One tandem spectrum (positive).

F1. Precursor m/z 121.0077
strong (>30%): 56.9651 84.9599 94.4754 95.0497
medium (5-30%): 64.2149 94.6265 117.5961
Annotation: Reads as calcium adduct ion (CaC4H5N2+). This scan alone may not settle the call. The spectrum may be mixed. tR 13.0 min. CE 35.

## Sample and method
Sample origin: Vibrio cholerae
MS platform: Thermo Fusion Orbitrap
Sample metadata: strain: N16961 background; method: rp pos; material: bacterial cells; sample source: Bacterial origin; factor: mutanat
Data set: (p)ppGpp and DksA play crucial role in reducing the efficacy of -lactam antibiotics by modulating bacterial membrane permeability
